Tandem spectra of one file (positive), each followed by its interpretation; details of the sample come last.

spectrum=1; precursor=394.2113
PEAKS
[394.2117, 100%] (C23H28N3O3+ precursor)
[151.0382, 49%]
[179.0681, 11%]
[197.0804, 9%]
[149.0606, 8%] (C9H9O2+)
[152.0401, 6%]
[211.0708, 6%]
[235.0920, 6%]
[218.0889, 5%]
[313.1040, 5%]
Annotation: Tentative composition C23H28N3O3+. tR 2.9 min.

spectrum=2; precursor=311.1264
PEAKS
[149.0592, 100%] (C9H9O2+)
[105.0334, 48%] (C7H5O+)
[215.0688, 45%]
[267.1014, 21%] (C17H15O3+ (C2H4O lost))
[293.1162, 18%] (C19H17O3+ (H2O lost))
[213.0546, 14%] (C13H9O3+ (C6H10O lost))
[83.0500, 14%] (C5H7O+)
[184.0863, 10%]
[197.0566, 9%]
[249.0917, 9%] (C17H13O2+ (C2H6O2 lost))
Annotation: Tentative composition C19H19O4+. tR 3.0 min.

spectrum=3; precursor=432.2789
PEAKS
[89.0605, 100%] (C4H9O2+ from *CCOCCO)
[133.0855, 98%] (C6H13O3+ from *CCOCCOCCO)
[177.1116, 35%] (C8H17O4+ from *CCOCCOCCOCCO)
[415.2507, 16%]
[221.1373, 6%] (C10H21O5+ from *CCOCCOCCOCCOCCO)
[134.0885, 5%]
[90.0634, 4%]
[87.0454, 4%]
[249.0656, 4%]
[371.2249, 3%]
Annotation: Likely Nonaethylene glycol, OCCOCCOCCOCCOCCOCCOCCOCCOCCO (C18H38O10, [M+NH4]+). tR 3.0 min.
Chance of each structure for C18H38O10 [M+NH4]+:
Nonaethylene glycol, OCCOCCOCCOCCOCCOCCOCCOCCOCCO 0.88
not listed 0.12

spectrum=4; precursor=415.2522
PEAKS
[89.0603, 100%] (C4H9O2+ from *CCOCCO)
[133.0848, 68%]
[177.1119, 19%] (C8H17O4+ from *CCOCCOCCOCCO)
[239.1237, 14%]
[202.1064, 12%]
[90.0633, 8%]
[216.1208, 7%]
[249.0648, 7%]
[87.0454, 6%] (C4H7O2+)
[167.0695, 6%] (C9H11O3+)
Annotation: Likely Nonaethylene glycol, OCCOCCOCCOCCOCCOCCOCCOCCOCCO (C18H38O10, [M+H]+). A better scan would help confirm this. tR 3.0 min.
Chance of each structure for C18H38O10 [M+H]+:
Nonaethylene glycol, OCCOCCOCCOCCOCCOCCOCCOCCOCCO 0.76
not listed 0.24

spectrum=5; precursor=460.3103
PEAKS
[133.0856, 100%] (C6H13O3+)
[247.0833, 65%] (C10H15O7+)
[415.2526, 49%] (C18H39O10+ (C2H7N lost))
[177.1115, 40%] (C8H17O4+)
[305.0915, 36%]
[458.1830, 36%]
[249.0651, 36%]
[89.0606, 32%] (C4H9O2+)
[231.0533, 32%]
[440.1737, 31%]
Annotation: Tentative composition C20H46NO10+. tR 3.0 min.
Chance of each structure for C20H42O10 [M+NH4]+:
PEG-10EO, CCOCCOCCOCCOCCOCCOCCOCCOCCOCCO 0.18
CCC(O)COCCOCCOCCOCCOCCOCCOCCOCCO 0.05
not listed 0.77

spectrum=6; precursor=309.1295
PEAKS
[234.0850, 100%]
[309.1290, 66%] (C14H22NaO6+ precursor)
[215.0675, 29%]
[219.0625, 27%] (C10H12NaO4+ (C4H10O2 lost))
[235.0872, 18%]
[267.0988, 13%]
[293.1181, 13%]
[213.0522, 11%]
[197.0548, 9%]
[187.0746, 7%]
Annotation: C14H22NaO6+; most likely C14H22O6 as [M+Na]+. No structure assigned. A better scan would help confirm this. tR 3.0 min.
Chance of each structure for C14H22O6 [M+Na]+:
COc1cc(CCCO)cc(OC)c1OC(CO)CO 0.39
not listed 0.61

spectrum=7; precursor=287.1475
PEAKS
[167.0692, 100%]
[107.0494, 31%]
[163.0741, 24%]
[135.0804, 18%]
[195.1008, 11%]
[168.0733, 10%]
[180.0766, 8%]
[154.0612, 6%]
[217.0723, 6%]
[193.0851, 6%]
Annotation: The ion is C14H23O6+. tR 3.0 min.

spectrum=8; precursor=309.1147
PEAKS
[211.0745, 100%] (C14H11O2+ (C5H6O2 lost))
[263.1068, 33%] (C18H15O2+ (CH2O2 lost))
[225.0895, 27%]
[245.0951, 24%] (C18H13O+ (CH2O2 + H2O lost))
[183.0794, 21%] (C13H11O+)
[273.0897, 17%] (C19H13O2+ (2 H2O lost))
[234.0837, 15%]
[212.0772, 13%]
[291.1004, 11%] (C19H15O3+ (H2O lost))
[249.0912, 10%] (C17H13O2+ (C2H4O2 lost))
Annotation: C19H17O4+; most likely C19H16O4 as [M+H]+. No structure assigned. tR 3.1 min.
Chance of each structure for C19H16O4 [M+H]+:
O=C1C=CC(=O)Cc2ccc(O)c(c2)-c2cc(ccc2O)CC1 (in silico) 0.09
O=C1C=Cc2ccc(O)c(c2)-c2cc(ccc2O)CCC(=O)C1 (in silico) 0.04
not listed 0.87

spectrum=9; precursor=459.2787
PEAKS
[133.0856, 100%] (C6H13O3+ from *CCOCCOCCO)
[89.0604, 98%] (C4H9O2+ from *CCOCCO)
[177.1110, 25%]
[87.0443, 11%] (C4H7O2+)
[134.0893, 10%]
[90.0636, 9%]
[137.0591, 5%] (C8H9O2+)
[131.0697, 5%] (C6H11O3+)
[107.0688, 4%]
[225.0903, 4%]
Annotation: Likely decaethylene glycol, OCCOCCOCCOCCOCCOCCOCCOCCOCCOCCO (C20H42O11, [M+H]+). tR 3.1 min.
Chance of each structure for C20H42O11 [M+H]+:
decaethylene glycol, OCCOCCOCCOCCOCCOCCOCCOCCOCCOCCO 0.89
not listed 0.11

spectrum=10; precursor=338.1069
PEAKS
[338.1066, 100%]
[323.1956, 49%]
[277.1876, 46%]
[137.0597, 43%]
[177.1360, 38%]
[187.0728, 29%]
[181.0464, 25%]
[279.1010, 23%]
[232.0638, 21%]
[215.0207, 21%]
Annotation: Tentative composition C18H18NaO5+. What was isolated is the M+1 isotope of that ion. tR 3.1 min.

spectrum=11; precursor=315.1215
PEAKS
[149.0591, 100%] (C9H9O2+)
[105.0336, 37%] (C7H5O+)
[225.0894, 15%]
[150.0625, 10%]
[211.0741, 4%] (C14H11O2+)
[226.0938, 3%]
[106.0368, 3%]
[151.0387, 3%]
[107.0501, 2%]
[251.1059, 2%]
Annotation: Tentatively Diethylene glycol dibenzoate, O=C(OCCOCCOC(=O)c1ccccc1)c1ccccc1 (C18H18O5, [M+H]+). tR 3.3 min.
Chance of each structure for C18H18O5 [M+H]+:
Diethylene glycol dibenzoate, O=C(OCCOCCOC(=O)c1ccccc1)c1ccccc1 0.55
not listed 0.45

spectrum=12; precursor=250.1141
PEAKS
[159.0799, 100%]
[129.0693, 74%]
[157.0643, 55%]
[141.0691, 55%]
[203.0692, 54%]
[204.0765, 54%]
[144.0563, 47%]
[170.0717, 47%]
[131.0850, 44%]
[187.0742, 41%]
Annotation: Tentative composition C14H17O4+. What was isolated is the M+1 isotope of that ion. tR 3.3 min.

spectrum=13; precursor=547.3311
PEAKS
[133.0852, 100%] (C6H13O3+ from *CCOCCOCCO)
[89.0602, 80%] (C4H9O2+ from *CCOCCO)
[337.1047, 54%]
[177.1113, 28%] (C8H17O4+ from *CCOCCOCCOCCO)
[249.1110, 15%] (C14H17O4+)
[338.1053, 12%]
[87.0443, 10%] (C4H7O2+)
[307.1562, 6%]
[134.0880, 6%]
[181.0496, 5%] (C9H9O4+)
Annotation: Likely dodecaethylene glycol, OCCOCCOCCOCCOCCOCCOCCOCCOCCOCCOCCOCCO (C24H50O13, [M+H]+). Class: Organooxygen compounds. tR 3.3 min.
Chance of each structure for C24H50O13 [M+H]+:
dodecaethylene glycol, OCCOCCOCCOCCOCCOCCOCCOCCOCCOCCOCCOCCO 0.77
not listed 0.23

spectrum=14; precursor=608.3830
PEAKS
[133.0857, 100%] (C6H13O3+ from *CCOCCOCCO)
[267.1557, 61%]
[89.0605, 54%] (C4H9O2+ from *CCOCCO)
[177.1113, 42%] (C8H17O4+ from *CCOCCOCCOCCO)
[591.3577, 25%] (C26H55O14+ (NH3 lost))
[221.1378, 9%] (C10H21O5+ from *CCOCCOCCOCCOCCO)
[365.1352, 9%]
[608.3844, 8%] (C26H58NO14+ precursor)
[268.1580, 6%]
[592.3614, 6%]
Annotation: Likely HO-PEG13-OH, OCCOCCOCCOCCOCCOCCOCCOCCOCCOCCOCCOCCOCCO (C26H54O14, [M+NH4]+). tR 3.4 min.
Chance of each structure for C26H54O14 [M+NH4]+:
HO-PEG13-OH, OCCOCCOCCOCCOCCOCCOCCOCCOCCOCCOCCOCCOCCO 0.72
not listed 0.28

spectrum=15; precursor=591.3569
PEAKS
[133.0858, 100%] (C6H13O3+ from *CCOCCOCCO)
[89.0603, 79%] (C4H9O2+ from *CCOCCO)
[267.1559, 41%]
[177.1116, 35%] (C8H17O4+ from *CCOCCOCCOCCO)
[131.0708, 15%] (C6H11O3+)
[337.1047, 10%]
[351.1773, 10%]
[349.1595, 10%]
[87.0444, 10%] (C4H7O2+)
[365.1320, 8%] (C11H25O13+)
Annotation: Likely HO-PEG13-OH, OCCOCCOCCOCCOCCOCCOCCOCCOCCOCCOCCOCCOCCO (C26H54O14, [M+H]+). Class: Organooxygen compounds. tR 3.4 min.
Chance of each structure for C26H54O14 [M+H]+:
HO-PEG13-OH, OCCOCCOCCOCCOCCOCCOCCOCCOCCOCCOCCOCCOCCO 0.76
not listed 0.24

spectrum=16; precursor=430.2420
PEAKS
[216.1220, 100%] (C10H18NO4+)
[159.0645, 36%] (C7H11O4+ from *CCOC(=O)CCC(=O)OC)
[123.1162, 18%] (C9H15+)
[115.0387, 15%] (C5H7O3+ from *C(=O)CCC(=O)OC)
[217.1247, 12%]
[430.2415, 11%] (C21H36NO8+ precursor)
[102.0909, 7%] (C5H12NO+)
[242.1375, 6%] (C12H20NO4+)
[99.0435, 5%] (C5H7O2+)
[176.0920, 4%]
Annotation: Likely COC(=O)CCC(=O)OCCN1C(C)(C)CC(OC(=O)CCC(=O)OC)CC1(C)C (C21H35NO8, [M+H]+). Class: Carboxylic acids and derivatives. tR 3.4 min.
Chance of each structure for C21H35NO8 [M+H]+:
COC(=O)CCC(=O)OCCN1C(C)(C)CC(OC(=O)CCC(=O)OC)CC1(C)C 0.78
not listed 0.22

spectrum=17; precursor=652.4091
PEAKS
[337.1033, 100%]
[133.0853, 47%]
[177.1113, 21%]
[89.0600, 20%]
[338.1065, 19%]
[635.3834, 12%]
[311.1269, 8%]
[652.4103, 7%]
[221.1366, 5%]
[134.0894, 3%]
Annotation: The ion is C28H62NO15+. tR 3.5 min.

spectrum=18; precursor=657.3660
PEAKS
[657.3658, 100%] (C28H58NaO15+ precursor)
[311.1264, 32%]
[291.1008, 11%]
[309.1109, 9%]
[312.1293, 6%]
[293.1173, 6%]
[237.0906, 6%]
[211.0752, 5%] (C14H11O2+)
[275.1049, 4%]
[329.1388, 3%]
Annotation: Likely HO-PEG14-OH, OCCOCCOCCOCCOCCOCCOCCOCCOCCOCCOCCOCCOCCOCCO (C28H58O15, [M+Na]+). Another ion of the same compound would help confirm this. tR 3.5 min.

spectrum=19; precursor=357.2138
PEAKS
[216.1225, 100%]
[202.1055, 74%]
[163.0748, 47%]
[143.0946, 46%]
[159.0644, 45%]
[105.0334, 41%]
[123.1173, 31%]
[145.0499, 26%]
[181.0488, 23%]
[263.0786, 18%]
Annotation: Fragments with one fitting formula: 123.1173 C9H15+. No confident formula. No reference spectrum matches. tR 3.5 min.

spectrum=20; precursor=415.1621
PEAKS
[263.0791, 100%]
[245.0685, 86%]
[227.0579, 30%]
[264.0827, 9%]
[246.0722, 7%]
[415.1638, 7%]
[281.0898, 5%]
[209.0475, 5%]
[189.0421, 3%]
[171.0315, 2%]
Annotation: Tentative composition C19H27O10+. May be an in-source fragment. Much of the strong signal is not assigned to this ion. tR 3.5 min.

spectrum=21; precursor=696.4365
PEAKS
[133.0857, 100%] (C6H13O3+ from *CCOCCOCCO)
[89.0607, 49%] (C4H9O2+ from *CCOCCO)
[177.1120, 43%] (C8H17O4+ from *CCOCCOCCOCCO)
[679.4100, 22%] (C30H63O16+ (NH3 lost))
[696.4360, 19%] (C30H66NO16+ precursor)
[511.2176, 11%]
[221.1389, 9%] (C10H21O5+ from *CCOCCOCCOCCOCCO)
[134.0888, 9%]
[680.4161, 8%]
[131.0705, 8%] (C6H11O3+)
Annotation: Likely HO-PEG15-OH, OCCOCCOCCOCCOCCOCCOCCOCCOCCOCCOCCOCCOCCOCCOCCO (C30H62O16, [M+NH4]+). Class: Organooxygen compounds. tR 3.6 min.
Chance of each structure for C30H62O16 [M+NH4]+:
HO-PEG15-OH, OCCOCCOCCOCCOCCOCCOCCOCCOCCOCCOCCOCCOCCOCCOCCO 0.73
not listed 0.27

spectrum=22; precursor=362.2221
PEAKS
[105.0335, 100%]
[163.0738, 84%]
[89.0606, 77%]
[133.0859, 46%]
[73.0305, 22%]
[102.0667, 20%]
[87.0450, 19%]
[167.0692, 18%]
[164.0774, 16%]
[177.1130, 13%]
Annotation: Fragments with one fitting formula: 89.0606 C4H9O2+, 87.0450 C4H7O2+. Commonly read as 89.0606 (polyethylene glycol unit), though other structures fit. No confident formula. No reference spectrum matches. tR 3.6 min.

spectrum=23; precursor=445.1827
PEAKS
[445.1823, 100%] (C22H30NaO8+ precursor)
[233.0775, 20%] (C11H14NaO4+)
[211.0737, 10%] (C12H12NaO2+)
[319.0948, 8%]
[105.0328, 7%] (C7H5O+)
[253.1553, 6%] (C16H22NaO+)
[443.2076, 6%]
[325.0692, 6%]
[291.1669, 6%]
[225.0874, 5%] (C13H14NaO2+)
Annotation: Tentative composition C22H30NaO8+. tR 3.6 min.

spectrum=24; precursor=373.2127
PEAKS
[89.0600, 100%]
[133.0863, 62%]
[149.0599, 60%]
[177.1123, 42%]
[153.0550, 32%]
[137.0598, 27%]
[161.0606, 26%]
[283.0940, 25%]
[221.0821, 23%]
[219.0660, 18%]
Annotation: Fragments with one fitting formula: 89.0600 C4H9O2+. Commonly read as 89.0600 (polyethylene glycol unit), though other structures fit. No confident formula. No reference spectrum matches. tR 3.6 min.

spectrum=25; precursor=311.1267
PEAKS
[211.0744, 100%] (C14H11O2+)
[149.0591, 15%] (C9H9O2+)
[183.0796, 14%] (C13H11O+)
[212.0778, 11%]
[225.0896, 10%] (C15H13O2+ (C4H6O2 lost))
[253.0848, 8%] (C16H13O3+ (C3H6O lost))
[105.0338, 7%] (C7H5O+)
[155.0848, 6%] (C12H11+)
[237.0877, 4%]
[165.0697, 3%]
Annotation: C19H19O4+; most likely C19H18O4 as [M+H]+. No structure assigned. tR 3.6 min.
Chance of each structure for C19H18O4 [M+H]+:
O=C1CCc2ccc(O)c(c2)-c2cc(ccc2O)CCC(=O)C1 (in silico) 0.07
O=C1C=CC(O)Cc2ccc(O)c(c2)-c2cc(ccc2O)CC1 0.06
not listed 0.87

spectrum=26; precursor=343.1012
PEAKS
[181.0481, 100%]
[105.0338, 70%] (C7H5O+)
[163.0747, 57%] (C10H11O2+)
[137.0593, 53%] (C8H9O2+)
[153.0538, 12%] (C8H9O3+)
[182.0514, 10%]
[140.0459, 10%]
[283.0255, 7%]
[164.0795, 6%]
[149.0586, 6%]
Annotation: The ion is C15H19O9+. tR 3.7 min.

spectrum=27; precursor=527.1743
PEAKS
[181.0487, 100%] (C9H9O4+)
[185.0802, 23%] (C9H13O4+)
[149.0589, 11%] (C9H9O2+)
[182.0521, 10%]
[153.0544, 9%] (C8H9O3+)
[325.0902, 6%] (C15H17O8+)
[199.0595, 5%] (C9H11O5+)
[155.0695, 4%]
[154.0610, 3%]
[247.0849, 3%]
Annotation: [M+H]+ of C24H30O13; a weak lead is COc1cc(C(=O)OCC2OC(Oc3cc(OC)c(OC)c(OC)c3)C(O)C(O)C2O)cc(OC)c1O or something close to it. tR 3.8 min.
Chance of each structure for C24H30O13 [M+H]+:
COc1cc(C(=O)OCC2OC(Oc3cc(OC)c(OC)c(OC)c3)C(O)C(O)C2O)cc(OC)c1O 0.12
COc1cc(OC)c(OC2OC(COC(=O)c3cc(OC)c(O)c(OC)c3)C(O)C(O)C2O)c(OC)c1 (in silico) 0.04
not listed 0.84

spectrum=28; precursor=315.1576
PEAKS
[211.0746, 100%] (C14H11O2+)
[149.0592, 88%] (C9H9O2+)
[133.0642, 42%] (C9H9O+)
[237.0899, 34%] (C16H13O2+ (C3H10O2 lost))
[105.0336, 33%] (C7H5O+)
[199.0746, 32%] (C13H11O2+)
[225.0899, 30%] (C15H13O2+ (C4H10O2 lost))
[132.0564, 27%]
[131.0492, 25%] (C9H7O+)
[279.1361, 22%]
Annotation: C19H23O4+; most likely C19H22O4 as [M+H]+. No structure assigned. tR 3.8 min.
Chance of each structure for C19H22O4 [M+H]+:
Oc1ccc2cc1Oc1ccc(cc1)CCC(O)CC(O)CC2 0.11
not listed 0.89

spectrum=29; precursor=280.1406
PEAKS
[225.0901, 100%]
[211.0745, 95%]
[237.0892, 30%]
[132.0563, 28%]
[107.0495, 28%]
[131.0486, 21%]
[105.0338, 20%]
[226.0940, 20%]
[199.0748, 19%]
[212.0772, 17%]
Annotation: Tentative composition C19H19O2+. What was isolated is the M+1 isotope of that ion. tR 3.8 min.

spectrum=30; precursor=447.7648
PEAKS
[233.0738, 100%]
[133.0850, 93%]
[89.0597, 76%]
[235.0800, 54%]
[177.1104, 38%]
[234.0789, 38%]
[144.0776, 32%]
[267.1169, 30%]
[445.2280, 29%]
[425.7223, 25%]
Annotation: Fragments with one fitting formula: 89.0597 C4H9O2+. Commonly read as 89.0597 (polyethylene glycol unit), though other structures fit. No confident formula. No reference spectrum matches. tR 3.8 min.

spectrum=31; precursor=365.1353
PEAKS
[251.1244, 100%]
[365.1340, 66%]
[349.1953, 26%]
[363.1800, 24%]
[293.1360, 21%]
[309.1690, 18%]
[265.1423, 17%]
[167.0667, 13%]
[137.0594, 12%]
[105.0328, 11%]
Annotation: Tentative composition C20H22NaO5+. tR 3.8 min.

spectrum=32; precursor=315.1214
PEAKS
[149.0594, 100%] (C9H9O2+)
[105.0337, 36%] (C7H5O+)
[156.0766, 11%]
[150.0625, 8%]
[211.0748, 7%] (C14H11O2+)
[108.0445, 4%]
[107.0488, 4%] (C7H7O+)
[106.0369, 4%]
[313.0767, 3%]
[158.0076, 3%]
Annotation: Tentatively Diethylene glycol dibenzoate, O=C(OCCOCCOC(=O)c1ccccc1)c1ccccc1 (C18H18O5, [M+H]+). tR 3.8 min.
Chance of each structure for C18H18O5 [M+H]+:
Diethylene glycol dibenzoate, O=C(OCCOCCOC(=O)c1ccccc1)c1ccccc1 0.54
not listed 0.46

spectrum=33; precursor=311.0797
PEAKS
[156.0763, 100%] (C6H10N3O2+ from *Nc1cc(OC)nc(OC)n1)
[156.0110, 40%] (C6H6NO2S+ from *S(=O)(=O)c1ccc(N)cc1)
[108.0444, 38%] (C6H6NO+)
[92.0500, 22%] (C6H6N+ from *c1ccc(N)cc1)
[311.0799, 18%] (C12H15N4O4S+ precursor)
[245.1023, 11%] (C12H13N4O2+ (H2O2S lost))
[154.0608, 10%] (C6H8N3O2+ from *Nc1cc(OC)nc(OC)n1)
[155.0682, 8%]
[173.0578, 8%]
[218.0220, 7%] (C6H8N3O4S+ from *S(=O)(=O)Nc1cc(OC)nc(OC)n1)
Annotation: Likely Sulfadimethoxine, COc1cc(NS(=O)(=O)c2ccc(N)cc2)nc(OC)n1 (C12H14N4O4S, [M+H]+). tR 3.9 min.
Chance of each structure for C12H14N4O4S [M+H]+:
Sulfadimethoxine, COc1cc(NS(=O)(=O)c2ccc(N)cc2)nc(OC)n1 0.79
sulphamoprine, COc1cc(OC)nc(NS(=O)(=O)c2ccc(N)cc2)n1 0.09
Sulfadoxine, COc1ncnc(NS(=O)(=O)c2ccc(N)cc2)c1OC 0.05
not listed 0.07

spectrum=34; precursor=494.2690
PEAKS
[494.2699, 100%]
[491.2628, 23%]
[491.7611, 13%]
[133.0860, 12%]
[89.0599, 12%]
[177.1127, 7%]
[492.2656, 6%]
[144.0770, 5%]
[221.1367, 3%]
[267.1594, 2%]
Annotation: Tentative composition C24H41NNaO8+. Another ion of the same compound would help confirm this. tR 3.9 min.

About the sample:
Organism or sample type: Homo sapiens
Mass spectrometer: maXis
Study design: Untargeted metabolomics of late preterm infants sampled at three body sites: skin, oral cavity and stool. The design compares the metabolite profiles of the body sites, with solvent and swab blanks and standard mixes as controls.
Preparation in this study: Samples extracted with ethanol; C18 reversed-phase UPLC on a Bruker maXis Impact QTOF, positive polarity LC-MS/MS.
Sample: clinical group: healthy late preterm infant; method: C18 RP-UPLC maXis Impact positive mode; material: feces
